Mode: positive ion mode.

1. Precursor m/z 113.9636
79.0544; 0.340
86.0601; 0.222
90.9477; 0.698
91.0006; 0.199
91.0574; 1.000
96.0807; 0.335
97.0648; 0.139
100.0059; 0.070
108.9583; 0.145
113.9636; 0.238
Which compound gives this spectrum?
No annotation. Retention 6.0 min.

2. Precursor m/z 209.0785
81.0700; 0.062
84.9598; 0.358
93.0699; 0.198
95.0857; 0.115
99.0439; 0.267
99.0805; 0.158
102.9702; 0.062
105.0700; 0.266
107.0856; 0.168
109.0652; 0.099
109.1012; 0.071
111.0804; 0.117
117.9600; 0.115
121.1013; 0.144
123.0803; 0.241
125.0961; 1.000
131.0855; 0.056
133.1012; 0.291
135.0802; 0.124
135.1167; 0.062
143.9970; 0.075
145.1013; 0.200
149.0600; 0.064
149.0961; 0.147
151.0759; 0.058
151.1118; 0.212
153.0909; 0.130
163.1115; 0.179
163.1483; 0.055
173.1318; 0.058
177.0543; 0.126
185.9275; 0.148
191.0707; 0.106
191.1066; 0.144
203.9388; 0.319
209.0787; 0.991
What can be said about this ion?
Ion formula probably C9H14NaO4+. This ion alone may not settle the call. Retention 7.1 min.
Assigned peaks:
209.0787 C9H14NaO4+ (precursor)
151.0759 C9H11O2+
149.0600 C9H9O2+
135.0802 C9H11O+
125.0961 C8H13O+
123.0803 C8H11O+
111.0804 C7H11O+
109.0652 C7H9O+
107.0856 C8H11+
105.0700 C8H9+
99.0805 C6H11O+
99.0439 C5H7O2+
95.0857 C7H11+
93.0699 C7H9+
81.0700 C6H9+

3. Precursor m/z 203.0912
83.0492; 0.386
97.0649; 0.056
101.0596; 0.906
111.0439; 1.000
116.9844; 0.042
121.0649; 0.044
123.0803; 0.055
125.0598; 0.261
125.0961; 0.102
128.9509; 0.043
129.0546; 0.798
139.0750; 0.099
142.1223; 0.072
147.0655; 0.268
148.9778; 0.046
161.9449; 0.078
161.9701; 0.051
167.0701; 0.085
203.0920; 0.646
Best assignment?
Ion C9H15O5+, likely [M+H]+ of C9H14O5; structure open. Retention 6.0 min.
Assigned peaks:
203.0920 C9H15O5+ (precursor)
167.0701 C9H11O3+
147.0655 C6H11O4+
139.0750 C8H11O2+
129.0546 C6H9O3+
125.0961 C8H13O+
125.0598 C7H9O2+
123.0803 C8H11O+
121.0649 C8H9O+
111.0439 C6H7O2+
101.0596 C5H9O2+
97.0649 C6H9O+
83.0492 C5H7O+
Ranked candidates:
6-(2,3-dihydroxypropoxy)-6-oxohexanoic acid, O=C(O)CCCCC(=O)OCC(O)CO as [M+H-H2O]+ (0.09)
6-(oxiran-2-ylmethoxy)-6-oxohexanoic acid, O=C(O)CCCCC(=O)OCC1CO1 as [M+H]+ (0.03)
O=C1CCCCC(=O)OCC(O)CO1 as [M+H]+ (in silico) (0.03)
not listed (0.85)

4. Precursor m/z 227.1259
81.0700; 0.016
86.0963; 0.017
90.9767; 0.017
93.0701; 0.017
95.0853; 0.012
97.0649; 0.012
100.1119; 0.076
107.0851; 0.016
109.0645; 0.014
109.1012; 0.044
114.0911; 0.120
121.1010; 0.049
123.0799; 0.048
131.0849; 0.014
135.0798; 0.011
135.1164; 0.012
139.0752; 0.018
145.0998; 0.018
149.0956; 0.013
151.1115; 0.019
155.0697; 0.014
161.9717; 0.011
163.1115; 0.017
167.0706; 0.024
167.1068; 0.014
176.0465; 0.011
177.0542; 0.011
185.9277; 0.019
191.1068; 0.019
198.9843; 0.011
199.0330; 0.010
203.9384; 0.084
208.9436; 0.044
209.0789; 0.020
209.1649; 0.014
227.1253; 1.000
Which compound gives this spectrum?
Low-mass fragments fit 135.1164 C10H15+, 121.1010 C9H13+, 109.1012 C8H13+, 107.0851 C8H11+, 95.0853 C7H11+, 86.0963 C5H12N+. Retention 6.6 min.

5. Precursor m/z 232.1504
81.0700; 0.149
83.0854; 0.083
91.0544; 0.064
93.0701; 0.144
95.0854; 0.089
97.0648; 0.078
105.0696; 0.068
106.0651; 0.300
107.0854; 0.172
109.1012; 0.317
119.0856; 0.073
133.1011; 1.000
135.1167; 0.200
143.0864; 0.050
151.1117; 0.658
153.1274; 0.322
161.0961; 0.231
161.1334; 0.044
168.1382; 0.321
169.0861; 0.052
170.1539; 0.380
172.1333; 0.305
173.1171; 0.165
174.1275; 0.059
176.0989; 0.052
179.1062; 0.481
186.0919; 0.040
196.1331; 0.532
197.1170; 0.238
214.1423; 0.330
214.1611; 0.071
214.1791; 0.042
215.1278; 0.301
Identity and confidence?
Unknown. Retention 7.1 min.

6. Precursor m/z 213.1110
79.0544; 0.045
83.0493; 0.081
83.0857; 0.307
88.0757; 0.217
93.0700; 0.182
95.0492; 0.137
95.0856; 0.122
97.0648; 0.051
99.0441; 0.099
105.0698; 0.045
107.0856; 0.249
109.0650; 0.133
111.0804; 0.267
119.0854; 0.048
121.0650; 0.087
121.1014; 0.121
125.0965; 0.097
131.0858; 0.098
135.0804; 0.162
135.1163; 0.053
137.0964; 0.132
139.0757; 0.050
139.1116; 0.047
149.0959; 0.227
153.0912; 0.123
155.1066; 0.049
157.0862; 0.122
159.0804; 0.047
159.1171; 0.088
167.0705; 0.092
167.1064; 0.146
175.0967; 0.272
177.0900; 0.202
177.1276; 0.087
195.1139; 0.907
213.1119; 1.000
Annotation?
Ion formula probably C11H17O4+. This ion alone may not settle the call. Retention 7.1 min.
Assigned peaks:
213.1119 C11H17O4+ (precursor)
175.0967 C8H15O4+
167.1064 C10H15O2+
167.0705 C9H11O3+
159.0804 C11H11O+
157.0862 C8H13O3+
155.1066 C9H15O2+
153.0912 C9H13O2+
149.0959 C10H13O+
139.1116 C9H15O+
139.0757 C8H11O2+
137.0964 C9H13O+
135.1163 C10H15+
135.0804 C9H11O+
131.0858 C10H11+
125.0965 C8H13O+
121.1014 C9H13+
121.0650 C8H9O+
119.0854 C9H11+
111.0804 C7H11O+
109.0650 C7H9O+
107.0856 C8H11+
105.0698 C8H9+
99.0441 C5H7O2+
97.0648 C6H9O+
95.0856 C7H11+
95.0492 C6H7O+
93.0700 C7H9+
83.0857 C6H11+
83.0493 C5H7O+
79.0544 C6H7+

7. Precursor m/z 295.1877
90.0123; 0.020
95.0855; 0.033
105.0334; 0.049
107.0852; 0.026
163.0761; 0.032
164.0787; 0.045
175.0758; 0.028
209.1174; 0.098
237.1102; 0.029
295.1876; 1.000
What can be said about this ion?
Ion formula probably C15H28NaO4+. Retention 7.1 min.

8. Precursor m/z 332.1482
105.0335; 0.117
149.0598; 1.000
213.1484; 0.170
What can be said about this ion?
Ion formula probably C18H22NO5+. Retention 6.9 min.
Assigned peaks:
149.0598 C9H9O2+
105.0335 C7H5O+

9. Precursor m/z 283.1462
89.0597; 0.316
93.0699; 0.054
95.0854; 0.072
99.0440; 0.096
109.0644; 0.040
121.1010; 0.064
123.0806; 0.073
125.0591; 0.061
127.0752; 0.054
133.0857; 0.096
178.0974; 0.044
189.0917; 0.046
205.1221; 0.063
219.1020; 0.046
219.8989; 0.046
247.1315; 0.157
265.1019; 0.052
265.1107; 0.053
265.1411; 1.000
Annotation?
Low-mass fragments fit 123.0806 C8H11O+, 121.1010 C9H13+, 95.0854 C7H11+, 93.0699 C7H9+, 89.0597 C4H9O2+. Possible markers: 89.0597 (polyethylene glycol unit). Retention 7.0 min.

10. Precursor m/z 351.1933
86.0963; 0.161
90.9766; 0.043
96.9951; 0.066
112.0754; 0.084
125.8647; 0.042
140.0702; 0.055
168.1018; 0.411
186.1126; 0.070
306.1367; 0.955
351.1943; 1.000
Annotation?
Neutral losses: C2H7N to 306.1367. Low-mass fragments fit 86.0963 C5H12N+. Possible markers: 86.0963 (leucine or isoleucine immonium). Retention 5.5 min.

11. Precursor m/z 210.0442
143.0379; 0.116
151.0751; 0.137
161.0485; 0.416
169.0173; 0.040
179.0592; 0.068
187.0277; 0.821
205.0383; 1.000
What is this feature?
Reads as calcium adduct ion (CaC8H12NO3+). Retention 6.3 min.

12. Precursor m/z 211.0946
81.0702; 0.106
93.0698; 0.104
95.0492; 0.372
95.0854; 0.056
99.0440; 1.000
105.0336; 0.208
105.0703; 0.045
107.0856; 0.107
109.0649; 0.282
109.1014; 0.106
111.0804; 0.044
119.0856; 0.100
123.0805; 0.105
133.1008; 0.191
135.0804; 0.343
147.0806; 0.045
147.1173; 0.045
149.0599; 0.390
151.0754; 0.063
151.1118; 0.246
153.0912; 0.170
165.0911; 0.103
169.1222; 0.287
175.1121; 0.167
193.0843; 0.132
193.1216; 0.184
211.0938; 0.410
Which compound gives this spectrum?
Ion formula probably C9H16NaO4+. Retention 6.7 min.
Assigned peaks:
211.0938 C9H16NaO4+ (precursor)
193.0843 C9H14NaO3+
153.0912 C9H13O2+
151.0754 C9H11O2+
135.0804 C9H11O+
123.0805 C8H11O+
119.0856 C9H11+
111.0804 C7H11O+
109.1014 C8H13+
109.0649 C7H9O+
107.0856 C8H11+
105.0703 C8H9+
105.0336 C7H5O+
99.0440 C5H7O2+
95.0854 C7H11+
95.0492 C6H7O+
93.0698 C7H9+
81.0702 C6H9+

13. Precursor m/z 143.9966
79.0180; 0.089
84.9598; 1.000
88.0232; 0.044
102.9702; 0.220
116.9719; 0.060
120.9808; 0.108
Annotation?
Reads as calcium adduct ion (CaC3H6NO3+). Retention 6.6 min.

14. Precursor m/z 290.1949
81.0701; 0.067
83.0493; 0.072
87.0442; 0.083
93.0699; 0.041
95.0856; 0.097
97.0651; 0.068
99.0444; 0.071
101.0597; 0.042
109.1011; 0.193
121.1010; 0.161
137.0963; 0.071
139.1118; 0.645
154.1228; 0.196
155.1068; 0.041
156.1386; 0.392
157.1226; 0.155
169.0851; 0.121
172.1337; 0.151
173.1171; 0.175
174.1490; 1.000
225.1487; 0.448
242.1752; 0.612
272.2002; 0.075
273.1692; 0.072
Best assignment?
Ion formula probably C14H28NO5+. Retention 7.2 min.
Assigned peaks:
273.1692 C14H25O5+
242.1752 C13H24NO3+
225.1487 C13H21O3+
174.1490 C9H20NO2+
173.1171 C9H17O3+
172.1337 C9H18NO2+
157.1226 C9H17O2+
156.1386 C9H18NO+
155.1068 C9H15O2+
154.1228 C9H16NO+
139.1118 C9H15O+
137.0963 C9H13O+
121.1010 C9H13+
109.1011 C8H13+
101.0597 C5H9O2+
99.0444 C5H7O2+
97.0651 C6H9O+
95.0856 C7H11+
93.0699 C7H9+
87.0442 C4H7O2+
83.0493 C5H7O+
81.0701 C6H9+

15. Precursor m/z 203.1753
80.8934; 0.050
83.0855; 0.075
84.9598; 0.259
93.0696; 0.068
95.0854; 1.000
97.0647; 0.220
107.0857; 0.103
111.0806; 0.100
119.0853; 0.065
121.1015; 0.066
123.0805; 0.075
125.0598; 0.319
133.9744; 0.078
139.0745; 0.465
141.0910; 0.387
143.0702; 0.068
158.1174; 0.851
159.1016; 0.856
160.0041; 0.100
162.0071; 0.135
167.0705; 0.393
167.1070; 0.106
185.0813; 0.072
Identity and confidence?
Neutral losses: C2H7N to 158.1174. Low-mass fragments fit 95.0854 C7H11+, 83.0855 C6H11+. Retention 6.7 min.
